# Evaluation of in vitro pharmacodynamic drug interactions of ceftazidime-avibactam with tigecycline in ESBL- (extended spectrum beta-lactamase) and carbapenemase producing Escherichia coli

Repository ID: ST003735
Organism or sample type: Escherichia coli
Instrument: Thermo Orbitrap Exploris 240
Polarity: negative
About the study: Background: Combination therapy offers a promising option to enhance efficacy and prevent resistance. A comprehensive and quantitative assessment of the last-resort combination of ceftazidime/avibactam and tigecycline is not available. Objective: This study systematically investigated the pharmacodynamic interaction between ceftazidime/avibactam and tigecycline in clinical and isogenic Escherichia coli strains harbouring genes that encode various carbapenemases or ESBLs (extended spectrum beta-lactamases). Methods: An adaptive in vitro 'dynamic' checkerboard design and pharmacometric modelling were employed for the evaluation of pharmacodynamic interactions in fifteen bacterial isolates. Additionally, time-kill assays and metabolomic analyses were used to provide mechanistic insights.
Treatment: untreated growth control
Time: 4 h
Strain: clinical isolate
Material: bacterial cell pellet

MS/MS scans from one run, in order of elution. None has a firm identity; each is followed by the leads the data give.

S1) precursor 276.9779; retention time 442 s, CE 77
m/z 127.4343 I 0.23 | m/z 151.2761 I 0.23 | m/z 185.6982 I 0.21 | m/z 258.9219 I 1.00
Reads as inorganic or metal-containing ion. A better scan would help confirm this. (p = 0.78)

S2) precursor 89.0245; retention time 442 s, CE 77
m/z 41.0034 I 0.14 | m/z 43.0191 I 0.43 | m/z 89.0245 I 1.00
Ion formula C3H5O3-; adduct and structure open. (p = 1.00).
Fragment ions: 89.0245: C3H5O3- precursor; 43.0191: C2H3O-; 41.0034: C2HO-

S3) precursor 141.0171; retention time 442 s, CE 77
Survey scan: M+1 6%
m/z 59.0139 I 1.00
Reads as salt cluster ion (C4H6O4Na-). A better scan would help confirm this. (p = 0.95)

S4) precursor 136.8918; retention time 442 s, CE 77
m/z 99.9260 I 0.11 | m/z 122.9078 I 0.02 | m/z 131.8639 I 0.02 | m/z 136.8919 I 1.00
Reads as inorganic or metal-containing ion. A better scan would help confirm this. (p = 0.78) The spectrum may be mixed.

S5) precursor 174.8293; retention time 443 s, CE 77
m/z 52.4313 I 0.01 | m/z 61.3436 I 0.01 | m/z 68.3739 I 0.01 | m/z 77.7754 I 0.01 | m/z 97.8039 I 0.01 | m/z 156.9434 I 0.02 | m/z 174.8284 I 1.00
Reads as inorganic or metal-containing ion. A better scan would help confirm this. (p = 0.78)

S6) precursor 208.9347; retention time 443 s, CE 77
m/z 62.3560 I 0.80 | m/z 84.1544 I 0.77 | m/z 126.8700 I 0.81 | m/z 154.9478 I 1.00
Reads as inorganic or metal-containing ion. A better scan would help confirm this. (p = 0.77)

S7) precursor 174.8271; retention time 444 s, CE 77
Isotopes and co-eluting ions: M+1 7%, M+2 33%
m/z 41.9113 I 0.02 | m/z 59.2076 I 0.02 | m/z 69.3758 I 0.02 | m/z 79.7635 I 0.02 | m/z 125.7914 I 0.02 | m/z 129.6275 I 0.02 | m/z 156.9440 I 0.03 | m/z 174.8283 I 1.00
Reads as inorganic or metal-containing ion. A better scan would help confirm this. (p = 0.78)

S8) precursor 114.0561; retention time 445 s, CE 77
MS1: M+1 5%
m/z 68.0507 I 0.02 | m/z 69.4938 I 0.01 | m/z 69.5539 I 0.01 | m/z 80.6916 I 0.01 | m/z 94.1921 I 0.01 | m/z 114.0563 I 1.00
Ion formula C5H8NO2-; adduct and structure open. A better scan would help confirm this.

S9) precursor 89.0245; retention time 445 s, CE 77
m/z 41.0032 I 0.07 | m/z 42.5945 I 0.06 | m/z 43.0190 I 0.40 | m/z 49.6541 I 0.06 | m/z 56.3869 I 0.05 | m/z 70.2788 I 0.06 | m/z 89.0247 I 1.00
Ion formula C3H5O3-; adduct and structure open. (p = 1.00).
Fragment ions: 89.0247: C3H5O3- precursor; 43.0190: C2H3O-; 41.0032: C2HO-

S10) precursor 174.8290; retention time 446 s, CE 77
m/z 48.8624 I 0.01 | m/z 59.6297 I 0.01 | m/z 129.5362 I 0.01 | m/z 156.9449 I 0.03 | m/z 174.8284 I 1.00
Reads as inorganic or metal-containing ion. A better scan would help confirm this. (p = 0.78)

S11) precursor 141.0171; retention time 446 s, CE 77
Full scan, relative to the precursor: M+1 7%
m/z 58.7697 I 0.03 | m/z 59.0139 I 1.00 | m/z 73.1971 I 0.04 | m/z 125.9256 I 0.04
Reads as salt cluster ion (C4H6O4Na-). A better scan would help confirm this. (p = 0.95)

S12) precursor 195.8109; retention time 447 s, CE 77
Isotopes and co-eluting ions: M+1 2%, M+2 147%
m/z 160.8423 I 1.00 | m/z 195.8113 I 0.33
Reads as inorganic or metal-containing ion. A better scan would help confirm this. (p = 0.78)

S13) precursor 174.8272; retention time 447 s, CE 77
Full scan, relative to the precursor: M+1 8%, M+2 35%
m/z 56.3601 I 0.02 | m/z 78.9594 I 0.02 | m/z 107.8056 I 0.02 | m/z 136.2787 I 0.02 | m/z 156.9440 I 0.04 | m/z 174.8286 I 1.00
Reads as inorganic or metal-containing ion. A better scan would help confirm this. (p = 0.78)

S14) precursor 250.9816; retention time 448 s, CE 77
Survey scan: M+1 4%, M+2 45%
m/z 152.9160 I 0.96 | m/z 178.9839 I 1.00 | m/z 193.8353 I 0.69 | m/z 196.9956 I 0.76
Reads as inorganic or metal-containing ion. (p = 0.65)

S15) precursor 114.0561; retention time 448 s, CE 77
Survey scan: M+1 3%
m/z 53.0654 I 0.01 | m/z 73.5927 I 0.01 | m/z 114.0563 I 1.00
Ion formula C5H8NO2-; adduct and structure open. A better scan would help confirm this.

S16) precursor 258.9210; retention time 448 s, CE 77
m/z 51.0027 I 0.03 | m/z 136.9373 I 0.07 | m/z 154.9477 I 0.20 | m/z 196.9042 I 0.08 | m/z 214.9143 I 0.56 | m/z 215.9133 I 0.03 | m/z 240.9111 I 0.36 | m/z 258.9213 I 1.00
Reads as inorganic or metal-containing ion. (p = 0.80)

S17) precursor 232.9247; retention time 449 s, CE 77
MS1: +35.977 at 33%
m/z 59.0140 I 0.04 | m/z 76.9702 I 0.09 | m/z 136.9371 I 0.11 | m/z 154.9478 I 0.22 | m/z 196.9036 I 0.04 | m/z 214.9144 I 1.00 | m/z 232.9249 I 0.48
Reads as inorganic or metal-containing ion. (p = 0.80)

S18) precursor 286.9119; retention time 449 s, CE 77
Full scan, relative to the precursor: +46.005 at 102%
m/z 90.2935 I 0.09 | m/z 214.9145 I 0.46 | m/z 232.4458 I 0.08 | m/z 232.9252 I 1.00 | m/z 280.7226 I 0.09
Reads as inorganic or metal-containing ion. A better scan would help confirm this. (p = 0.78)

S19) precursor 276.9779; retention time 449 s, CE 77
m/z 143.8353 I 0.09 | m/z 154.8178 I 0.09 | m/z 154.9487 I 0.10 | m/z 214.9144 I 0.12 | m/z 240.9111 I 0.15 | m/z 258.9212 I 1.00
Reads as inorganic or metal-containing ion. (p = 0.80)

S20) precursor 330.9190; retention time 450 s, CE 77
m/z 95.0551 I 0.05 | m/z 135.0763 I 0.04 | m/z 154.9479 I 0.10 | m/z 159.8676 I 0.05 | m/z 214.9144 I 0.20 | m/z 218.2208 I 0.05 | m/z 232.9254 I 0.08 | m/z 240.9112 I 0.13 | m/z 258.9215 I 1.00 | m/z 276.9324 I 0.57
Reads as inorganic or metal-containing ion. (p = 0.80)

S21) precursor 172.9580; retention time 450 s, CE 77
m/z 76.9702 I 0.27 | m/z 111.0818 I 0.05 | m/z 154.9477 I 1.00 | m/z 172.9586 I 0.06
Reads as inorganic or metal-containing ion. A better scan would help confirm this. (p = 0.78) The spectrum may be mixed.

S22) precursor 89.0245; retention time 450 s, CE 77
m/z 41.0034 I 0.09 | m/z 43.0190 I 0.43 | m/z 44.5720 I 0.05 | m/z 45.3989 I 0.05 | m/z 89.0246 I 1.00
Ion formula C3H5O3-; adduct and structure open. (p = 1.00).
Fragment ions: 89.0246: C3H5O3- precursor; 43.0190: C2H3O-; 41.0034: C2HO-

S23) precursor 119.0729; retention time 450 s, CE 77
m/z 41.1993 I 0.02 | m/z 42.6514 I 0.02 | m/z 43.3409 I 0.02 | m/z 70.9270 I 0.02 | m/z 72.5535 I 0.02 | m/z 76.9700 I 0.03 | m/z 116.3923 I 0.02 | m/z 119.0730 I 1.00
Reads as inorganic or metal-containing ion. A better scan would help confirm this. (p = 0.78)

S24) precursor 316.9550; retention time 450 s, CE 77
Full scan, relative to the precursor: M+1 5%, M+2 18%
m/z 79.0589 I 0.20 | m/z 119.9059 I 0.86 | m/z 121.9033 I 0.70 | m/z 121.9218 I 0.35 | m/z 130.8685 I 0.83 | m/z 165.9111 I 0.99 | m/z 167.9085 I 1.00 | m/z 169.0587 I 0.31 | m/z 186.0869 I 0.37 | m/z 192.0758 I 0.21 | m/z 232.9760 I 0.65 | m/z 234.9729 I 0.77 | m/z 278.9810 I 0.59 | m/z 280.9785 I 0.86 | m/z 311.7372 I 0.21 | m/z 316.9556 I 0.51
Reads as inorganic or metal-containing ion. (p = 0.80)

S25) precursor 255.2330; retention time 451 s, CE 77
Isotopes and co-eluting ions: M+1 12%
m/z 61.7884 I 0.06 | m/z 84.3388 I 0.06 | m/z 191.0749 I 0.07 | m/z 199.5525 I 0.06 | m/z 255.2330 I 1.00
Ion formula C16H31O2-; adduct and structure open. A better scan would help confirm this.
